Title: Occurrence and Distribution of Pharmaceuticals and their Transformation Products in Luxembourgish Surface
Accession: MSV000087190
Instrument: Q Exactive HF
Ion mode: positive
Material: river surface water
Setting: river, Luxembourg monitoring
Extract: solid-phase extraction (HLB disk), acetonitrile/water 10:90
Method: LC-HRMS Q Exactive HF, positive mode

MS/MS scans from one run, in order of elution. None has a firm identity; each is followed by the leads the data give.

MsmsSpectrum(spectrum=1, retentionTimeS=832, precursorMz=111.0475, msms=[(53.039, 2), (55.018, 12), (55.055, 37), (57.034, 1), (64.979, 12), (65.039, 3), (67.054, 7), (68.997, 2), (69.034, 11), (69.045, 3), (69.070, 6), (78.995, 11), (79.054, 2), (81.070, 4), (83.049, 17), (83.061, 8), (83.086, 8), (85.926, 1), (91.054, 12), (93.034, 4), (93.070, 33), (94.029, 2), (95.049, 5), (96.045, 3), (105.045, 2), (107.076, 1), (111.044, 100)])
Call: Unassigned.

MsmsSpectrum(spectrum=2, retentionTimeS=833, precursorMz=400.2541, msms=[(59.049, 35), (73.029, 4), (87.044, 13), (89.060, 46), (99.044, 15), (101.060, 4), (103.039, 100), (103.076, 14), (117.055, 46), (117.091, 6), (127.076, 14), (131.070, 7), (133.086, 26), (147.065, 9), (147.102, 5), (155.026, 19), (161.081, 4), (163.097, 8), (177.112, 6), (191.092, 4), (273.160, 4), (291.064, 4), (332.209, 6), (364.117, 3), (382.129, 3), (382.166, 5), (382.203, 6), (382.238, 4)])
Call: Tentatively CCOC(=O)COCCOCCOCCOCCOCCOCCOC or a related isomer (C17H34O9, [M+NH4]+). Class: Carboxylic acids and derivatives. (p = 0.51).
Chance of each structure for C17H34O9 [M+NH4]+: CCOCCOCCOCCOCCOCCOCCOCC(=O)OC (14%); CCOC(=O)COCCOCCOCCOCCOCCOCCOC (12%); not listed (74%)
Annotated peaks: m/z 59.049 C3H7O+; m/z 87.044 C4H7O2+; m/z 89.060 C4H9O2+; m/z 99.044 C5H7O2+; m/z 103.039 C4H7O3+; m/z 103.076 C5H11O2+; m/z 117.055 C5H9O3+; m/z 117.091 C6H13O2+; m/z 127.076 C7H11O2+; m/z 131.070 C6H11O3+; m/z 133.086 C6H13O3+; m/z 147.065 C6H11O4+; m/z 147.102 C7H15O3+; m/z 161.081 C7H13O4+; m/z 163.097 C7H15O4+; m/z 177.112 C8H17O4+

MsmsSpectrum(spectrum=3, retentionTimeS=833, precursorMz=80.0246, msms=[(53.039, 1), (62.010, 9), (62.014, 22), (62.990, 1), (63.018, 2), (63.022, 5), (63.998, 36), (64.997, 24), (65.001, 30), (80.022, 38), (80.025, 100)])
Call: The ion is C2H7OS+. What was isolated is the M+1 isotope of that ion.

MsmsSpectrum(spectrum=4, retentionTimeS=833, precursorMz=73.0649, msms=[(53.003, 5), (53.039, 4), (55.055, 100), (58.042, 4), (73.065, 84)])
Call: C4H9O+; most likely C4H8O as [M+H]+. No structure assigned. Class: Organooxygen compounds. (p = 0.95).
Chance of each structure for C4H8O [M+H]+: Butanone, CCC(C)=O (47%); 2-methylpropanal, CC(C)C=O (11%); not listed (42%)
Annotated peaks: m/z 55.055 C4H7+; m/z 73.065 C4H9O+ precursor

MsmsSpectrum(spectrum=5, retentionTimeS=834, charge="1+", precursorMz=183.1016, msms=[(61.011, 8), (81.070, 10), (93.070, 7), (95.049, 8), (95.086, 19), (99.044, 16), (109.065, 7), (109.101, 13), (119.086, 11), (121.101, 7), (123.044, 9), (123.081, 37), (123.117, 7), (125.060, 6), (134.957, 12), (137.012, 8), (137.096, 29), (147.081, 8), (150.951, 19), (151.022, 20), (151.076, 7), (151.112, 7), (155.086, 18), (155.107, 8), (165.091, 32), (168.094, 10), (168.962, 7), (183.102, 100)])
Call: Neutral losses: H2O to 165.091, CH2O2 to 137.096, C2H4O2 to 123.081, C2H2O3 to 109.101. Ranked ion formulas (unconfirmed): C10H15O3+, score 0.88. If right, neutral C10H14O3, [M+H]+. Assuming C10H15O3+: fragments: 165.091 C10H13O2+, 155.107 C9H15O2+, 151.076 C9H11O2+, 147.081 C10H11O+, 137.096 C9H13O+, 125.060 C7H9O2+, 123.081 C8H11O+, 123.044 C7H7O2+, 121.101 C9H13+, 119.086 C9H11+, 109.101 C8H13+, 109.065 C7H9O+, 99.044 C5H7O2+, 95.086 C7H11+, 95.049 C6H7O+, 93.070 C7H9+, 81.070 C6H9+.

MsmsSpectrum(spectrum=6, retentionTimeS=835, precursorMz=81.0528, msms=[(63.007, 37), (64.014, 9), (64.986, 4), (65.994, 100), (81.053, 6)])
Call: Ion formula probably C5H6N+. What was isolated is the M+1 isotope of that ion.

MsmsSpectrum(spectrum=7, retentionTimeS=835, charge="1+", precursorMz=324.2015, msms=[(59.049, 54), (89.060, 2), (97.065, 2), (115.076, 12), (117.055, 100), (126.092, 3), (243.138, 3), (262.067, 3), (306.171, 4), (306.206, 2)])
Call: C14H30NO7+; most likely C14H26O7 as [M+NH4]+. No structure assigned. (p = 0.81).
Annotated peaks: m/z 59.049 C3H7O+; m/z 115.076 C6H11O2+; m/z 117.055 C5H9O3+

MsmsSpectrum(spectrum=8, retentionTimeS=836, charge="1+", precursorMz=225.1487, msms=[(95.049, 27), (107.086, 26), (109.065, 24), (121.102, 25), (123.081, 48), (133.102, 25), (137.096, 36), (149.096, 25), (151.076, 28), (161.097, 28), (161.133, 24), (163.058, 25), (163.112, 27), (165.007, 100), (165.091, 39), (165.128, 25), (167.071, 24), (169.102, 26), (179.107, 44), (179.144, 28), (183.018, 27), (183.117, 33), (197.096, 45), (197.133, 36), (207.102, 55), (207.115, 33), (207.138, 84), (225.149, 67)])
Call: C13H21O3+; most likely C13H20O3 as [M+H]+. No structure assigned. (p = 0.90).
Annotated peaks: m/z 95.049 C6H7O+; m/z 107.086 C8H11+; m/z 109.065 C7H9O+; m/z 121.102 C9H13+; m/z 123.081 C8H11O+; m/z 133.102 C10H13+; m/z 137.096 C9H13O+; m/z 149.096 C10H13O+; m/z 151.076 C9H11O2+; m/z 161.097 C11H13O+; m/z 161.133 C12H17+; m/z 163.112 C11H15O+; m/z 165.091 C10H13O2+; m/z 165.128 C11H17O+; m/z 167.071 C9H11O3+; m/z 179.107 C11H15O2+; m/z 179.144 C12H19O+; m/z 207.138 C13H19O2+; m/z 225.149 C13H21O3+ precursor

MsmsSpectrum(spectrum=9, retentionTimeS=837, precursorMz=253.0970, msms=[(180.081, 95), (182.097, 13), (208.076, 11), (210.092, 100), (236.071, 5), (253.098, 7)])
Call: Tentatively Oxcarbazepine, NC(=O)N1c2ccccc2CC(=O)c2ccccc21 (C15H12N2O2, [M+H]+). Class: Benzazepines. (p = 0.61).
Chance of each structure for C15H12N2O2 [M+H]+: Oxcarbazepine, NC(=O)N1c2ccccc2CC(=O)c2ccccc21 (61%); Carbamazepine-10,11-epoxide, NC(=O)N1c2ccccc2C2OC2c2ccccc21 (19%); not listed (20%)
Annotated peaks: m/z 180.081 C13H10N+; m/z 182.097 C13H12N+; m/z 208.076 C14H10NO+; m/z 210.092 C14H12NO+; m/z 236.071 C15H10NO2+; m/z 253.098 C15H13N2O2+ precursor

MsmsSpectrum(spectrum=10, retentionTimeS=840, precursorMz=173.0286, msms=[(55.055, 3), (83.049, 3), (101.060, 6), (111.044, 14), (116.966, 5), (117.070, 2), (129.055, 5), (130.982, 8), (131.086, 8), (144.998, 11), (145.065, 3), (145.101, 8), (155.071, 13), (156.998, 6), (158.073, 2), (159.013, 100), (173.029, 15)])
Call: Neutral losses: C2H4 to 144.998. Small ions: 111.044 C6H7O2+, 101.060 C5H9O2+.

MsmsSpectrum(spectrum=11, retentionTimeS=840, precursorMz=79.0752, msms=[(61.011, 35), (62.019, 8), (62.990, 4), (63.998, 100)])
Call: Ion formula probably C3H11O2+. Another ion of the same compound would help confirm this.

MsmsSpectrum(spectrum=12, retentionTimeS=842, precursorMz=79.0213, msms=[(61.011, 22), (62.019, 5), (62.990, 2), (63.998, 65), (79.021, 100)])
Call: [M+H]+ of C2H6OS: Dimethyl sulfoxide, C[S+](C)[O-]. (p = 0.90).
Chance of each structure for C2H6OS [M+H]+: Dimethyl sulfoxide, C[S+](C)[O-] (90%); not listed (10%)
Annotated peaks: m/z 61.011 C2H5S+; m/z 79.021 C2H7OS+ precursor

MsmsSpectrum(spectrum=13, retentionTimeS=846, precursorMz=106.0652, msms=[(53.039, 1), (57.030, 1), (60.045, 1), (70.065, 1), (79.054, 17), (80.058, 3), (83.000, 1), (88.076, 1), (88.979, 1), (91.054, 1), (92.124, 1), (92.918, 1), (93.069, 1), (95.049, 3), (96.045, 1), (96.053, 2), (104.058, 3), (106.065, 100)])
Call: Neutral losses: HCN to 79.054. Small ions: 91.054 C7H7+, 79.054 C6H7+, 53.039 C4H5+. Ranked ion formulas (unconfirmed): C7H8N+, score 0.33.

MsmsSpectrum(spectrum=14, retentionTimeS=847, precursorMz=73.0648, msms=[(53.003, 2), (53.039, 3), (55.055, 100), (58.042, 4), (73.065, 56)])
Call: C4H9O+; most likely C4H8O as [M+H]+. No structure assigned. Class: Organooxygen compounds. (p = 0.95).
Chance of each structure for C4H8O [M+H]+: Butanone, CCC(C)=O (47%); 2-methylpropanal, CC(C)C=O (11%); not listed (42%)
Annotated peaks: m/z 55.055 C4H7+; m/z 73.065 C4H9O+ precursor

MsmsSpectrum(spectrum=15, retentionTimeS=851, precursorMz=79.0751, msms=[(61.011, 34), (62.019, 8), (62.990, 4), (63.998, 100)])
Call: Ion formula probably C3H11O2+. Another ion of the same compound would help confirm this.

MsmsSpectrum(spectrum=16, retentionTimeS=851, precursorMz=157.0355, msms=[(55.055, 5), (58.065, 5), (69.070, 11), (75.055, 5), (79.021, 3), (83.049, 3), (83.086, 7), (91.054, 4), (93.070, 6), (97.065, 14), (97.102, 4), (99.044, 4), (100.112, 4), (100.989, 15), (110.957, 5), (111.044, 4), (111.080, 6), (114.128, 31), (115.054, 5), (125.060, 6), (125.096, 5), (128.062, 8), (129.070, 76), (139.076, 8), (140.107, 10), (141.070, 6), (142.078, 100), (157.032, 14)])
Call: Small ions: 75.055 C2H7N2O+.

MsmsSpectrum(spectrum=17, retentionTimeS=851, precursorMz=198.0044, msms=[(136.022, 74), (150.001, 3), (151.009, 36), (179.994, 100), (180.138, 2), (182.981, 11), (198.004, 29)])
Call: C8H8NOS2+; most likely C8H7NOS2 as [M+H]+. No structure assigned. Class: Benzothiazoles. (p = 0.89).
Chance of each structure for C8H7NOS2 [M+H]+: 2-methylsulfinyl-1,3-benzothiazole, CS(=O)c1nc2ccccc2s1 (in silico) (21%); not listed (79%)
Annotated peaks: m/z 136.022 C7H6NS+; m/z 151.009 C7H5NOS+•; m/z 179.994 C8H6NS2+; m/z 182.981 C7H5NOS2+•; m/z 198.004 C8H8NOS2+ precursor

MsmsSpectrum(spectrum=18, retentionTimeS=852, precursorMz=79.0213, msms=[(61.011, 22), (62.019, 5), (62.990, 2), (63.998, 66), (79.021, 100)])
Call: [M+H]+ of C2H6OS: Dimethyl sulfoxide, C[S+](C)[O-]. (p = 0.90).
Chance of each structure for C2H6OS [M+H]+: Dimethyl sulfoxide, C[S+](C)[O-] (90%); not listed (10%)
Annotated peaks: m/z 61.011 C2H5S+; m/z 79.021 C2H7OS+ precursor

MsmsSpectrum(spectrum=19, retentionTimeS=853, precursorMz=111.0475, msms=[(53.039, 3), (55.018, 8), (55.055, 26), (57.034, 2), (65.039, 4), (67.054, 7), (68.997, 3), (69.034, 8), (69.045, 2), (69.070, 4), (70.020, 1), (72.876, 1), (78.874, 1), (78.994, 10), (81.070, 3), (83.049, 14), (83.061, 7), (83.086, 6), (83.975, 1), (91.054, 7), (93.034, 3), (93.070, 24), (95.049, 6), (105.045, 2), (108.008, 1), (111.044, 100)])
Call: Unassigned.
